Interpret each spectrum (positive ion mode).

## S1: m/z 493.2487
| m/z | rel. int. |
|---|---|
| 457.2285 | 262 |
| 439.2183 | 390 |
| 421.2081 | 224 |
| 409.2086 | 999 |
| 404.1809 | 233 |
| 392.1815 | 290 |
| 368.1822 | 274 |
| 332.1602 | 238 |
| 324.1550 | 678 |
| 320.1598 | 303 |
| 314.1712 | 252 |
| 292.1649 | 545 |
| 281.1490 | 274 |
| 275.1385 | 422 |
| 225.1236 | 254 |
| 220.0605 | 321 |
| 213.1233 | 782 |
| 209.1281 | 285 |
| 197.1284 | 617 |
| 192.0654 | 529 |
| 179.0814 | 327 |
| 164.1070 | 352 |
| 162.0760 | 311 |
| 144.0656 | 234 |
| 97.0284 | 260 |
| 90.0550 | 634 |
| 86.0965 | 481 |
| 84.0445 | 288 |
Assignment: Ion formula probably C20H37N4O10+. (p = 0.51). Retention time: 34 s.
Peaks:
m/z 457.2285 C20H33N4O8+ (loss of 2 H2O)
m/z 439.2183 C20H31N4O7+ (loss of 3 H2O)
m/z 404.1809 C20H26N3O6+ (loss of H11NO4)
m/z 392.1815 C19H26N3O6+
m/z 368.1822 C17H26N3O6+
m/z 332.1602 C17H22N3O4+
m/z 314.1712 C14H24N3O5+
m/z 281.1490 C14H21N2O4+
m/z 225.1236 C11H17N2O3+
m/z 220.0605 C11H10NO4+
m/z 213.1233 C10H17N2O3+
m/z 209.1281 C11H17N2O2+
m/z 197.1284 C10H17N2O2+
m/z 192.0654 C10H10NO3+
m/z 179.0814 C9H11N2O2+
m/z 164.1070 C10H14NO+
m/z 162.0760 C6H12NO4+
m/z 144.0656 C6H10NO3+
m/z 97.0284 C5H5O2+
m/z 90.0550 C3H8NO2+
m/z 86.0965 C5H12N+
m/z 84.0445 C4H6NO+

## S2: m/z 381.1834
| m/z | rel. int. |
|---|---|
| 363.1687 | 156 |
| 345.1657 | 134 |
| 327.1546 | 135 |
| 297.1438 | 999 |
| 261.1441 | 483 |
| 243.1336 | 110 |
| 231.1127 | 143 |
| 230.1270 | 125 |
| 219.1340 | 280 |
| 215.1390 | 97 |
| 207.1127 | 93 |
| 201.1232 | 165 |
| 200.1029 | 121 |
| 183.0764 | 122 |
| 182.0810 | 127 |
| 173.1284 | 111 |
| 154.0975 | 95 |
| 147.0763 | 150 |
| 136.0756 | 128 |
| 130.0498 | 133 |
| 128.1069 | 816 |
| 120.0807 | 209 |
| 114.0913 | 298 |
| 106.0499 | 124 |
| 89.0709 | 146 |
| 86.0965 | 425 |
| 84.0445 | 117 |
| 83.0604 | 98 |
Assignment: Ion formula probably C15H29N2O9+. A better scan would help confirm this. (p = 0.69). Retention time: 34 s.
Peaks:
m/z 345.1657 C15H25N2O7+ (loss of 2 H2O)
m/z 327.1546 C15H23N2O6+ (loss of 3 H2O)
m/z 297.1438 C14H21N2O5+ (loss of CH8O4)
m/z 261.1441 C11H21N2O5+
m/z 243.1336 C11H19N2O4+
m/z 231.1127 C13H15N2O2+
m/z 219.1340 C9H19N2O4+
m/z 215.1390 C10H19N2O3+
m/z 207.1127 C11H15N2O2+
m/z 201.1232 C9H17N2O3+
m/z 183.0764 C8H11N2O3+
m/z 182.0810 C9H12NO3+
m/z 173.1284 C8H17N2O2+
m/z 147.0763 C5H11N2O3+
m/z 136.0756 C8H10NO+
m/z 130.0498 C5H8NO3+
m/z 128.1069 C7H14NO+
m/z 120.0807 C8H10N+
m/z 114.0913 C6H12NO+
m/z 106.0499 C3H8NO3+
m/z 89.0709 C3H9N2O+
m/z 86.0965 C5H12N+
m/z 84.0445 C4H6NO+
m/z 83.0604 C4H7N2+

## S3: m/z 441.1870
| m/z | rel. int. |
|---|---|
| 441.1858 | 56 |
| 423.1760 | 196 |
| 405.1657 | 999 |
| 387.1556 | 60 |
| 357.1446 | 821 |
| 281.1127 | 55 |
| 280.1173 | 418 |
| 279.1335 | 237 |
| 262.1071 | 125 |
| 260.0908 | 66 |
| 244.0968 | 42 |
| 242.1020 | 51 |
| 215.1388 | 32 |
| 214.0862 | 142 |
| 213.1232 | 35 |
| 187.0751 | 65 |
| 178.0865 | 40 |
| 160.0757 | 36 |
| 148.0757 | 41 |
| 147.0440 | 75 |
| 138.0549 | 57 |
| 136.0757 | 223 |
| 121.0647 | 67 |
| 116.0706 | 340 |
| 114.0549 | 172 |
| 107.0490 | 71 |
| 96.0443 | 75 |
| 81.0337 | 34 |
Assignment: Ion C20H29N2O9+, likely [M+H]+ of C20H28N2O9; structure open. (p = 0.81). Retention time: 34 s.
Chance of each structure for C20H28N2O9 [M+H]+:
O=C(CNC(Cc1ccc(O)cc1)C(=O)N1CCCC1C(=O)O)C(O)C(O)C(O)CO (in silico) 0.09
O=C(O)C1CCCN1C(=O)C(Cc1ccc(O)cc1)NCC1(O)OC(CO)C(O)C1O (in silico) 0.05
none of these 0.86
Peaks:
m/z 441.1858 precursor
m/z 423.1760 C20H27N2O8+ (loss of H2O)
m/z 405.1657 C20H25N2O7+ (loss of 2 H2O)
m/z 387.1556 C20H23N2O6+ (loss of 3 H2O)
m/z 357.1446 C19H21N2O5+ (loss of CH8O4)
m/z 281.1127 C13H17N2O5+
m/z 280.1173 C14H18NO5+
m/z 279.1335 C14H19N2O4+
m/z 262.1071 C14H16NO4+
m/z 260.0908 C14H14NO4+
m/z 244.0968 C14H14NO3+
m/z 242.1020 C11H16NO5+
m/z 214.0862 C13H12NO2+
m/z 187.0751 C12H11O2+
m/z 148.0757 C9H10NO+
m/z 147.0440 C9H7O2+
m/z 138.0549 C7H8NO2+
m/z 136.0757 C8H10NO+
m/z 121.0647 C8H9O+
m/z 116.0706 C5H10NO2+
m/z 114.0549 C5H8NO2+
m/z 107.0490 C7H7O+
m/z 96.0443 C5H6NO+

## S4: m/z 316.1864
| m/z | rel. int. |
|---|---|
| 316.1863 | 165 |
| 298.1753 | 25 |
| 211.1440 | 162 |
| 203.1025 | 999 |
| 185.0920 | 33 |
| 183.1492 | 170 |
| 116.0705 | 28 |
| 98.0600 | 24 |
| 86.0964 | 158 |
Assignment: [M+H]+ of C14H25N3O5; a weak lead is Ile-Pro-Ser, CCC(C)C(N)C(=O)N1CCCC1C(=O)NC(CO)C(=O)O or something close to it. (p = 0.52). Retention time: 35 s.
Chance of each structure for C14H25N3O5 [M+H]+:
Ile-Pro-Ser, CCC(C)C(N)C(=O)N1CCCC1C(=O)NC(CO)C(=O)O 0.25
Leu-Pro-Ser, CC(C)CC(N)C(=O)N1CCCC1C(=O)NC(CO)C(=O)O 0.20
none of these 0.55
Peaks:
m/z 316.1863 precursor
m/z 211.1440 C11H19N2O2+
m/z 203.1025 C8H15N2O4+
m/z 183.1492 C10H19N2O+
m/z 86.0964 C5H12N+

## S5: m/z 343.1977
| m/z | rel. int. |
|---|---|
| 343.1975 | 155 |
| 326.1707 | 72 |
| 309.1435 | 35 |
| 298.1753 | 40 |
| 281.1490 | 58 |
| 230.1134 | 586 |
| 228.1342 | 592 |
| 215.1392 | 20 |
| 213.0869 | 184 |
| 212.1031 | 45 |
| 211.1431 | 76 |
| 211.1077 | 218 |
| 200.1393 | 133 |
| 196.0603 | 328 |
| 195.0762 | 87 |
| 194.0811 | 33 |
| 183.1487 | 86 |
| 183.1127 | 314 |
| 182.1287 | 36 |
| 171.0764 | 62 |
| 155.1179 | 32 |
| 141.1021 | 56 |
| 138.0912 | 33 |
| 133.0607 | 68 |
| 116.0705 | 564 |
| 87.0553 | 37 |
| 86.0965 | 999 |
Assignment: [M+H]+ of C15H26N4O5; a weak lead is Leu-Asn-Pro, CC(C)CC(N)C(=O)NC(CC(N)=O)C(=O)N1CCCC1C(=O)O or something close to it. (p = 0.54). Retention time: 35 s.
Chance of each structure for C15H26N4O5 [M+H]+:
Leu-Asn-Pro, CC(C)CC(N)C(=O)NC(CC(N)=O)C(=O)N1CCCC1C(=O)O 0.54
Ile-Asn-Pro, CCC(C)C(N)C(=O)NC(CC(N)=O)C(=O)N1CCCC1C(=O)O 0.08
none of these 0.38
Peaks:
m/z 343.1975 precursor
m/z 326.1707 C15H24N3O5+ (loss of NH3)
m/z 298.1753 C14H24N3O4+ (loss of CH3NO)
m/z 281.1490 C14H21N2O4+ (loss of CH6N2O)
m/z 230.1134 C9H16N3O4+
m/z 228.1342 C10H18N3O3+
m/z 213.0869 C9H13N2O4+
m/z 212.1031 C9H14N3O3+
m/z 211.1431 C11H19N2O2+
m/z 211.1077 C10H15N2O3+
m/z 200.1393 C9H18N3O2+
m/z 196.0603 C9H10NO4+
m/z 195.0762 C9H11N2O3+
m/z 183.1487 C10H19N2O+
m/z 183.1127 C9H15N2O2+
m/z 171.0764 C7H11N2O3+
m/z 141.1021 C7H13N2O+
m/z 133.0607 C4H9N2O3+
m/z 116.0705 C5H10NO2+
m/z 86.0965 C5H12N+

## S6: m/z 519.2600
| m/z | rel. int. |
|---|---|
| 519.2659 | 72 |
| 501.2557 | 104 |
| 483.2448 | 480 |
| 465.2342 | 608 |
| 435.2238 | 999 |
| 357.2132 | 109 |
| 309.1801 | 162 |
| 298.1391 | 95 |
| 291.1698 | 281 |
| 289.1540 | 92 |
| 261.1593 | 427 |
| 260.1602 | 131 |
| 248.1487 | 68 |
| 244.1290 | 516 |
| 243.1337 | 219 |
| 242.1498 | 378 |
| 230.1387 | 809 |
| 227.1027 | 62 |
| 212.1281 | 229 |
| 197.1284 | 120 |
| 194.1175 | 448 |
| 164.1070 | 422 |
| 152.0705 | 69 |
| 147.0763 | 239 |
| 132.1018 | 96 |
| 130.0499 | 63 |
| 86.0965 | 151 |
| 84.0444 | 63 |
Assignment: Small ions: 147.0763 C5H11N2O3+, 130.0499 C5H8NO3+, 86.0965 C5H12N+, 84.0444 C4H6NO+. Retention time: 36 s.

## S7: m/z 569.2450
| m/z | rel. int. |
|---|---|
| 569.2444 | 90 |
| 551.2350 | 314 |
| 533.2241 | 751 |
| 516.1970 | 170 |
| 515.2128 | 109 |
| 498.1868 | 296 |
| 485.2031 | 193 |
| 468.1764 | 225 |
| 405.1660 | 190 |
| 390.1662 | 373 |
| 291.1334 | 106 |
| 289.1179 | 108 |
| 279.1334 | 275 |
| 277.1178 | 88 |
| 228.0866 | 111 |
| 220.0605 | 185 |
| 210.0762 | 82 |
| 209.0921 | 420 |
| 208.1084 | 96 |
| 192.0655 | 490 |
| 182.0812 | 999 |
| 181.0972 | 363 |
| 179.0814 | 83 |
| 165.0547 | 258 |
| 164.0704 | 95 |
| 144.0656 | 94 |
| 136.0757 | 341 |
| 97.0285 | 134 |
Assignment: Ion C25H37N4O11+, likely [M+H]+ of C25H36N4O11; structure open. (p = 0.83). Retention time: 38 s.
Chance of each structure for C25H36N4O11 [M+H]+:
NC(=O)CCC(NCC(=O)C(O)C(O)C(O)CO)C(=O)N1CCCC1C(=O)NC(Cc1ccc(O)cc1)C(=O)O (in silico) 0.11
none of these 0.89
Peaks:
m/z 569.2444 precursor
m/z 551.2350 C25H35N4O10+ (loss of H2O)
m/z 533.2241 C25H33N4O9+ (loss of 2 H2O)
m/z 516.1970 C25H30N3O9+ (loss of 2 H2O + NH3)
m/z 515.2128 C25H31N4O8+ (loss of 3 H2O)
m/z 498.1868 C25H28N3O8+ (loss of H9NO3)
m/z 468.1764 C24H26N3O7+
m/z 405.1660 C20H25N2O7+
m/z 390.1662 C19H24N3O6+
m/z 291.1334 C15H19N2O4+
m/z 289.1179 C15H17N2O4+
m/z 279.1334 C14H19N2O4+
m/z 277.1178 C14H17N2O4+
m/z 228.0866 C10H14NO5+
m/z 220.0605 C11H10NO4+
m/z 210.0762 C10H12NO4+
m/z 209.0921 C10H13N2O3+
m/z 208.1084 C10H14N3O2+
m/z 192.0655 C10H10NO3+
m/z 182.0812 C9H12NO3+
m/z 181.0972 C9H13N2O2+
m/z 179.0814 C9H11N2O2+
m/z 165.0547 C9H9O3+
m/z 164.0704 C9H10NO2+
m/z 144.0656 C6H10NO3+
m/z 136.0757 C8H10NO+
m/z 97.0285 C5H5O2+

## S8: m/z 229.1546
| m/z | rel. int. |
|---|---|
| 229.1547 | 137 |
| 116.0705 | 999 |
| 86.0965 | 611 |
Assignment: Ion C11H21N2O3+, likely [M+H]+ of C11H20N2O3; structure open. Likely class: Carboxylic acids and derivatives. (p = 0.99). Retention time: 38 s.
Chance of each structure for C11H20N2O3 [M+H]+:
H-Ile-Pro-OH, CCC(C)C(N)C(=O)N1CCCC1C(=O)O 0.29
Leucylproline, CC(C)CC(N)C(=O)N1CCCC1C(=O)O 0.17
none of these 0.54
Peaks:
m/z 229.1547 precursor
m/z 116.0705 C5H10NO2+
m/z 86.0965 C5H12N+

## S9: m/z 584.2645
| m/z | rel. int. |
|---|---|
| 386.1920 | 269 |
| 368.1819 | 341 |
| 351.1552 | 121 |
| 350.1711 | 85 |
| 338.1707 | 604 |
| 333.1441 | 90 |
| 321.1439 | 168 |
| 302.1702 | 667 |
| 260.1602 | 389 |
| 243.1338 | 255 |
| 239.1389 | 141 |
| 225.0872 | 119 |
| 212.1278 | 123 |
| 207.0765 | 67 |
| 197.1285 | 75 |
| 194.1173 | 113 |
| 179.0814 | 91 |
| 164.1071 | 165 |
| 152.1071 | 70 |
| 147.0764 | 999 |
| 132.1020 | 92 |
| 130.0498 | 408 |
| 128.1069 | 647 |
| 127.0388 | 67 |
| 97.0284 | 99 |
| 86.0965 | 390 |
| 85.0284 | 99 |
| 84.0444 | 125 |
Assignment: Ranked ion formulas (unconfirmed): C23H42N3O14+ (97% of fragment height). Neutral losses: C12H20O10 to 260.1602. Small ions: 130.0498 C5H8NO3+, 86.0965 C5H12N+, 85.0284 C4H5O2+, 84.0444 C4H6NO+. Retention time: 38 s.

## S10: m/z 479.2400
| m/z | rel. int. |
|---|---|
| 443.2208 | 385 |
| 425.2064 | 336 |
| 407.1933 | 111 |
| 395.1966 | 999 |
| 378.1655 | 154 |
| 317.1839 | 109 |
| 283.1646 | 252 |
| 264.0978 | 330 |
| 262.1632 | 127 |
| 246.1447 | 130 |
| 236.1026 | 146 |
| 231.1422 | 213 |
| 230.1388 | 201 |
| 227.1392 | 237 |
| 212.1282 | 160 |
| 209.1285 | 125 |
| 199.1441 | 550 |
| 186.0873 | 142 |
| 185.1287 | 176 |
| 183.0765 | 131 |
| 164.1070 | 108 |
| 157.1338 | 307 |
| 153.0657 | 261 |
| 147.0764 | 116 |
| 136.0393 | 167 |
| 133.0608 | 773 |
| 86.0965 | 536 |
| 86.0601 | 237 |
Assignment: Neutral losses: 2 H2O to 443.2208. Small ions: 86.0965 C5H12N+, 86.0601 C4H8NO+. Retention time: 39 s.

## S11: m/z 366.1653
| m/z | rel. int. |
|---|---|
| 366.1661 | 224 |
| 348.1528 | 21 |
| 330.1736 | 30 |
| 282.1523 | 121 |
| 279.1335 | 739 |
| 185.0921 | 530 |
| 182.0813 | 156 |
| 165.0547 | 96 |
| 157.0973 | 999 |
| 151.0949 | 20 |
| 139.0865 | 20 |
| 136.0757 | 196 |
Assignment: [M+H]+ of C17H23N3O6; a weak lead is Ser-Pro-Tyr, NC(CO)C(=O)N1CCCC1C(=O)NC(Cc1ccc(O)cc1)C(=O)O or something close to it. Likely class: Polypeptides. (p = 0.67). Retention time: 40 s.
Chance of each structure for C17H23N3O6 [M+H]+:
Ser-Pro-Tyr, NC(CO)C(=O)N1CCCC1C(=O)NC(Cc1ccc(O)cc1)C(=O)O 0.67
none of these 0.33
Peaks:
m/z 366.1661 precursor
m/z 279.1335 C14H19N2O4+ (loss of C3H5NO2)
m/z 185.0921 C8H13N2O3+
m/z 182.0813 C9H12NO3+
m/z 165.0547 C9H9O3+
m/z 157.0973 C7H13N2O2+
m/z 136.0757 C8H10NO+

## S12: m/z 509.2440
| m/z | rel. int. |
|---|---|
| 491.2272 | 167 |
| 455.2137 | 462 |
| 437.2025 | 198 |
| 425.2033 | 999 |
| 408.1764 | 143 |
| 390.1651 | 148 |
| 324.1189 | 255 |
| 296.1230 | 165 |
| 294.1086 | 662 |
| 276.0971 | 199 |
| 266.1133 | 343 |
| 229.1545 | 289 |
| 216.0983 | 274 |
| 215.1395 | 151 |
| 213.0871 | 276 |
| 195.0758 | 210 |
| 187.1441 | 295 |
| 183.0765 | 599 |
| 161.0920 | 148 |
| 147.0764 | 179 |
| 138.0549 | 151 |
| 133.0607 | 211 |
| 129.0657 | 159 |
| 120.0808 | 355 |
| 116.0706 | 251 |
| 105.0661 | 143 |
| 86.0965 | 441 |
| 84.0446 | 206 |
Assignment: Ion C20H37N4O11+, likely [M+H]+ of C20H36N4O11; structure open. A better scan would help confirm this. (p = 0.82). Retention time: 41 s.
Peaks:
m/z 455.2137 C20H31N4O8+ (loss of 3 H2O)
m/z 408.1764 C19H26N3O7+
m/z 390.1651 C19H24N3O6+
m/z 276.0971 C13H14N3O4+
m/z 266.1133 C12H16N3O4+
m/z 229.1545 C11H21N2O3+
m/z 216.0983 C8H14N3O4+
m/z 215.1395 C10H19N2O3+
m/z 213.0871 C9H13N2O4+
m/z 195.0758 C9H11N2O3+
m/z 187.1441 C9H19N2O2+
m/z 183.0765 C8H11N2O3+
m/z 161.0920 C6H13N2O3+
m/z 147.0764 C5H11N2O3+
m/z 138.0549 C7H8NO2+
m/z 133.0607 C4H9N2O3+
m/z 129.0657 C5H9N2O2+
m/z 120.0808 C8H10N+
m/z 116.0706 C5H10NO2+
m/z 105.0661 C3H9N2O2+
m/z 86.0965 C5H12N+
m/z 84.0446 C4H6NO+

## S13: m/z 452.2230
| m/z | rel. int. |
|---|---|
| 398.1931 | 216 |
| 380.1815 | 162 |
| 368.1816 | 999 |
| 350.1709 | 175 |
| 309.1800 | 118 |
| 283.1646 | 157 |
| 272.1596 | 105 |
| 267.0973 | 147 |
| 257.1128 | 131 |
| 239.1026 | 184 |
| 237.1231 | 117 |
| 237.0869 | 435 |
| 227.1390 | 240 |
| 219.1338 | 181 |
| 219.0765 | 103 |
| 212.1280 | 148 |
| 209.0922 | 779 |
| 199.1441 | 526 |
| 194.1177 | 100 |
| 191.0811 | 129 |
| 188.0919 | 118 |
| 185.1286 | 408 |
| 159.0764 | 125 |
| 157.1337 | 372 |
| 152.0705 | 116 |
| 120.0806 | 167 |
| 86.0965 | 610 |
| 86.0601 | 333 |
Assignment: Ranked ion formulas (unconfirmed): C18H34N3O10+ (96% of fragment height). Neutral losses: 3 H2O to 398.1931, C6H12O6 to 272.1596. Small ions: 120.0806 C8H10N+, 86.0965 C5H12N+, 86.0601 C4H8NO+. Retention time: 41 s.

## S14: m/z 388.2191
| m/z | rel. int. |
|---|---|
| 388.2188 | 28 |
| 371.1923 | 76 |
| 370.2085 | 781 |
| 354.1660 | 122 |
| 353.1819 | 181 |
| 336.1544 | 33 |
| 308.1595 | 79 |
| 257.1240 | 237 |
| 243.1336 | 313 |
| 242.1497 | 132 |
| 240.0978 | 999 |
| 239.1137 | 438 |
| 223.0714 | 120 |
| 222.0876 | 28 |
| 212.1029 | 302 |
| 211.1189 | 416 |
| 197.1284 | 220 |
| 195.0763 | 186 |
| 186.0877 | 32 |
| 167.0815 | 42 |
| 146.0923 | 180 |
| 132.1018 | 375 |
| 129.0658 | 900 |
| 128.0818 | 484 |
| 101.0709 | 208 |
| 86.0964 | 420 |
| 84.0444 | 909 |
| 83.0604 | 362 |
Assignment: [M+H]+ of C16H29N5O6; a weak lead is Gln-Gln-Ile, CCC(C)C(NC(=O)C(CCC(N)=O)NC(=O)C(N)CCC(N)=O)C(=O)O or something close to it. (p = 0.51). Retention time: 42 s.
Chance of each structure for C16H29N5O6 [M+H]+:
Gln-Gln-Leu, CC(C)CC(NC(=O)C(CCC(N)=O)NC(=O)C(N)CCC(N)=O)C(=O)O 0.28
Gln-Gln-Ile, CCC(C)C(NC(=O)C(CCC(N)=O)NC(=O)C(N)CCC(N)=O)C(=O)O 0.15
none of these 0.57
Peaks:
m/z 388.2188 precursor
m/z 371.1923 C16H27N4O6+ (loss of NH3)
m/z 370.2085 C16H28N5O5+ (loss of H2O)
m/z 353.1819 C16H25N4O5+ (loss of H2O + NH3)
m/z 308.1595 C15H22N3O4+ (loss of CH8N2O2)
m/z 257.1240 C10H17N4O4+
m/z 243.1336 C11H19N2O4+
m/z 242.1497 C11H20N3O3+
m/z 240.0978 C10H14N3O4+
m/z 239.1137 C10H15N4O3+
m/z 212.1029 C9H14N3O3+
m/z 197.1284 C10H17N2O2+
m/z 195.0763 C9H11N2O3+
m/z 167.0815 C8H11N2O2+
m/z 146.0923 C5H12N3O2+
m/z 132.1018 C6H14NO2+
m/z 129.0658 C5H9N2O2+
m/z 128.0818 C5H10N3O+
m/z 101.0709 C4H9N2O+
m/z 86.0964 C5H12N+
m/z 84.0444 C4H6NO+
m/z 83.0604 C4H7N2+

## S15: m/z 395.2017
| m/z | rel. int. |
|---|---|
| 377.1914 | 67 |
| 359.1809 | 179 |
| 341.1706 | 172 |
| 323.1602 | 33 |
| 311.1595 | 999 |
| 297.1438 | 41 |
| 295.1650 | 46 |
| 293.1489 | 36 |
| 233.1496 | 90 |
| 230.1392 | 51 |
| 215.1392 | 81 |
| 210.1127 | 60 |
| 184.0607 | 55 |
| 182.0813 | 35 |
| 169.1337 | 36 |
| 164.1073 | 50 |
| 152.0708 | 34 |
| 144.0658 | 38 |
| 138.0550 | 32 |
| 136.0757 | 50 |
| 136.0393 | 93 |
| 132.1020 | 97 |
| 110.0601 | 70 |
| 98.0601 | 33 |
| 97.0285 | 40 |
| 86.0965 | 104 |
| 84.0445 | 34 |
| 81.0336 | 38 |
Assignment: Ion C16H31N2O9+, likely [M+H]+ of C16H30N2O9; structure open. Likely class: Carboxylic acids and derivatives. (p = 0.87). Retention time: 43 s.
Peaks:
m/z 377.1914 C16H29N2O8+ (loss of H2O)
m/z 359.1809 C16H27N2O7+ (loss of 2 H2O)
m/z 341.1706 C16H25N2O6+ (loss of 3 H2O)
m/z 311.1595 C15H23N2O5+ (loss of CH8O4)
m/z 297.1438 C14H21N2O5+ (loss of C2H10O4)
m/z 295.1650 C15H23N2O4+
m/z 233.1496 C10H21N2O4+
m/z 230.1392 C11H20NO4+
m/z 215.1392 C10H19N2O3+
m/z 210.1127 C11H16NO3+
m/z 184.0607 C8H10NO4+
m/z 164.1073 C10H14NO+
m/z 136.0757 C8H10NO+
m/z 136.0393 C7H6NO2+
m/z 132.1020 C6H14NO2+
m/z 110.0601 C6H8NO+
m/z 86.0965 C5H12N+

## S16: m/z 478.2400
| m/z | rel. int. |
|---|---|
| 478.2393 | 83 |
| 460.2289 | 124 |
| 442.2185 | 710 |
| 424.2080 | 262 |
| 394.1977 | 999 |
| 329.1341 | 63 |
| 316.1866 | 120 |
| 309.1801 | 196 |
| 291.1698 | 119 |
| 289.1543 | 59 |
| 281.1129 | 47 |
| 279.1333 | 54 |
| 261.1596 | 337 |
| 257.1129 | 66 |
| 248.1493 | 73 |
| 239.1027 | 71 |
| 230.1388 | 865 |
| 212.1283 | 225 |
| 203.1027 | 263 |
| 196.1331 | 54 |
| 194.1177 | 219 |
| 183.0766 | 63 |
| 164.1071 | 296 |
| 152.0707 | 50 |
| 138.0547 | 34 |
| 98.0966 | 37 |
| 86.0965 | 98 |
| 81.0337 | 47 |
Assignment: Ranked ion formulas (unconfirmed): C20H36N3O10+ (94% of fragment height). Neutral losses: H2O to 460.2289, 2 H2O to 442.2185, 3 H2O to 424.2080, C6H10O5 to 316.1866. Small ions: 86.0965 C5H12N+. Retention time: 45 s.

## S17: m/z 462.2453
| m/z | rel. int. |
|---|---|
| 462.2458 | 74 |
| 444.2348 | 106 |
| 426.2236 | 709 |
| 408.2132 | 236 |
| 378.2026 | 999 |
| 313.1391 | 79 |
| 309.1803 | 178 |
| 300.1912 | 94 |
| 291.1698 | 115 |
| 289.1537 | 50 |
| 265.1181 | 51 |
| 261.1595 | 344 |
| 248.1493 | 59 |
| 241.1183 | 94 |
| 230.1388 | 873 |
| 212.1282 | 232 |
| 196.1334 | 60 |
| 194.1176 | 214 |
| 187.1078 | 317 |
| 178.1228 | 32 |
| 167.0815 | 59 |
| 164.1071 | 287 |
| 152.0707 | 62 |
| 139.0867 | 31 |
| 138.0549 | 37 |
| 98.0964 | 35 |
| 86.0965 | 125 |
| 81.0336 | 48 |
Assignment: Ion C20H36N3O9+, likely [M+H]+ of C20H35N3O9; structure open. A better scan would help confirm this. (p = 0.86). Retention time: 45 s.
Chance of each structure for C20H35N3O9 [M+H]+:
CCC(C)C(NCC(=O)C(O)C(O)C(O)CO)C(=O)N1CCCC1C(=O)NC(C)C(=O)O (in silico) 0.07
CC(C)CC(NCC(=O)C(O)C(O)C(O)CO)C(=O)N1CCCC1C(=O)NC(C)C(=O)O (in silico) 0.07
none of these 0.86
Peaks:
m/z 462.2458 precursor
m/z 444.2348 C20H34N3O8+ (loss of H2O)
m/z 426.2236 C20H32N3O7+ (loss of 2 H2O)
m/z 408.2132 C20H30N3O6+ (loss of 3 H2O)
m/z 378.2026 C19H28N3O5+ (loss of CH8O4)
m/z 313.1391 C14H21N2O6+
m/z 309.1803 C16H25N2O4+
m/z 300.1912 C14H26N3O4+
m/z 248.1493 C11H22NO5+
m/z 241.1183 C11H17N2O4+
m/z 230.1388 C11H20NO4+
m/z 212.1282 C11H18NO3+
m/z 196.1334 C11H18NO2+
m/z 194.1176 C11H16NO2+
m/z 187.1078 C8H15N2O3+
m/z 167.0815 C8H11N2O2+
m/z 164.1071 C10H14NO+
m/z 152.0707 C8H10NO2+
m/z 86.0965 C5H12N+
m/z 81.0336 C5H5O+

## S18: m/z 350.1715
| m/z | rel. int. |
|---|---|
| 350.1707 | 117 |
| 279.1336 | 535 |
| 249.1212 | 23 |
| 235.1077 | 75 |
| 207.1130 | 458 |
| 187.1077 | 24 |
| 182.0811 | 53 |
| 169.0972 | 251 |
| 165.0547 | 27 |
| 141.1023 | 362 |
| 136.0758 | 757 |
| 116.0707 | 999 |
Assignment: Likely Ala-Tyr-Pro, CC(N)C(=O)NC(Cc1ccc(O)cc1)C(=O)N1CCCC1C(=O)O or a close isomer (C17H23N3O5, [M+H]+). Likely class: Carboxylic acids and derivatives. (p = 0.71). Retention time: 46 s.
Chance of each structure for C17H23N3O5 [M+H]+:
Ala-Tyr-Pro, CC(N)C(=O)NC(Cc1ccc(O)cc1)C(=O)N1CCCC1C(=O)O 0.71
none of these 0.29
Peaks:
m/z 350.1707 precursor
m/z 279.1336 C14H19N2O4+ (loss of C3H5NO)
m/z 235.1077 C12H15N2O3+
m/z 207.1130 C11H15N2O2+
m/z 182.0811 C9H12NO3+
m/z 169.0972 C8H13N2O2+
m/z 141.1023 C7H13N2O+
m/z 136.0758 C8H10NO+
m/z 116.0707 C5H10NO2+

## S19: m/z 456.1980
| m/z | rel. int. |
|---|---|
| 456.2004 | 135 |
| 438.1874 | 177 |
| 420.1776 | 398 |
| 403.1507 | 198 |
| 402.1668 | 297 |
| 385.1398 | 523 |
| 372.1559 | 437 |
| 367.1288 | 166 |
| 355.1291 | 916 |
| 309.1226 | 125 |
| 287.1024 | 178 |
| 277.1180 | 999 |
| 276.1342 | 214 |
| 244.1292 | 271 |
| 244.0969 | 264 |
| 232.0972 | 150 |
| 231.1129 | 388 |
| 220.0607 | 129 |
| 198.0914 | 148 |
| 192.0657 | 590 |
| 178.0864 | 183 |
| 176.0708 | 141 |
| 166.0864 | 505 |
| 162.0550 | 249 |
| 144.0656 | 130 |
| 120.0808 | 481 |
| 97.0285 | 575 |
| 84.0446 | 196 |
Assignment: Likely metal adduct ion. (p = 0.50). Retention time: 47 s.

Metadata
Organism or sample type: Zea mays
MS platform: Q-Exactive
Preparation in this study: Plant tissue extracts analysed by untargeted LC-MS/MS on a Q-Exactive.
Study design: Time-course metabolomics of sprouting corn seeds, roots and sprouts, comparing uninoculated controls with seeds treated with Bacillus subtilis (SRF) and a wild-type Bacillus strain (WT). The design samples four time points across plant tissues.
Material: seed
Time: time point T2
Treatment: uninoculated control
Study: Corn Time Laps II
Accession: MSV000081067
